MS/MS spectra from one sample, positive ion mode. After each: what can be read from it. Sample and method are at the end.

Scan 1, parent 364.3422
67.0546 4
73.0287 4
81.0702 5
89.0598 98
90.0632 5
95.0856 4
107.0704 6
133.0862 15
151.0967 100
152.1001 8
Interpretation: Tentatively 2-[2-(2-tetradecoxyethoxy)ethoxy]ethanol, CCCCCCCCCCCCCCOCCOCCOCCO or a related isomer (C20H42O4, [M+NH4]+). Class: Organooxygen compounds. (p = 0.51). Observed at 6.6 min.
Ranked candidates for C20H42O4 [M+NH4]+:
- 2-[2-(2-tetradecoxyethoxy)ethoxy]ethanol, CCCCCCCCCCCCCCOCCOCCOCCO, p=0.51
- 2-[2-(2-tetradecan-2-yloxyethoxy)ethoxy]ethanol, CCCCCCCCCCCCC(C)OCCOCCOCCO, p=0.05
- none of these, p=0.44
Peak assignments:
- 73.0287 C3H5O2+
- 81.0702 C6H9+
- 95.0856 C7H11+
- 107.0704 C4H11O3+
- 151.0967 C6H15O4+

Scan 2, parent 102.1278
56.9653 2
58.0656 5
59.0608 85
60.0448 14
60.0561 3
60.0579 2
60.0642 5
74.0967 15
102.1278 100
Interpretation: Composition C6H16N+; not identified further. Observed at 6.7 min.

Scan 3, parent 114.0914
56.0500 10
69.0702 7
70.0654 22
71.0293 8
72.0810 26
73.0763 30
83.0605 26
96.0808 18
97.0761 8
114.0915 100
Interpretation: C6H12NO+; most likely C6H11NO as [M+H]+. No structure assigned. (p = 0.76). Observed at 6.7 min.
Peak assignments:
- 56.0500 C3H6N+
- 69.0702 C5H9+
- 70.0654 C4H8N+
- 72.0810 C4H10N+
- 96.0808 C6H10N+
- 114.0915 precursor

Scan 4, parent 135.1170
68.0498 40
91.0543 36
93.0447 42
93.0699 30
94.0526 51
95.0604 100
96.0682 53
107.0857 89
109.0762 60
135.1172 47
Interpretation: Composition C10H15+; not identified further. A better scan would help confirm this. Much of the strong signal is not assigned to this ion. Observed at 6.7 min.

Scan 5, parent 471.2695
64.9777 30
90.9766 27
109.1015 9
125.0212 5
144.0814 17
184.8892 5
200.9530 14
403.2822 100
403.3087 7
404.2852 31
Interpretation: Fragments with one fitting formula: 144.0814 C10H10N+, 109.1015 C8H13+. Observed at 6.7 min.

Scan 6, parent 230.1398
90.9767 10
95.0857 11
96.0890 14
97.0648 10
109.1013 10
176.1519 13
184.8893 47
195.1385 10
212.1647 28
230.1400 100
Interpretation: Ion formula probably C12H16N5+. The call may need more than this one scan. Observed at 6.7 min.

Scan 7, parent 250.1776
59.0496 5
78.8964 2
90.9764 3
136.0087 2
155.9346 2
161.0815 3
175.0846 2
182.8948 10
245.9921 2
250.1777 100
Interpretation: Composition C13H25NNaO2+; not identified further. Another ion of the same compound would help confirm this. Observed at 6.8 min.

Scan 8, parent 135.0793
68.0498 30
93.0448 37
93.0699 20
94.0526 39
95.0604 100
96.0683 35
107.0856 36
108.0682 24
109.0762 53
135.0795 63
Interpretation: Mass differences fit HCN to 108.0682, CO to 107.0856, C2H2O to 93.0699. Fragments with one fitting formula: 107.0856 C8H11+, 95.0604 C5H7N2+, 93.0699 C7H9+, 93.0448 C5H5N2+, 68.0498 C4H6N+. Observed at 6.8 min.
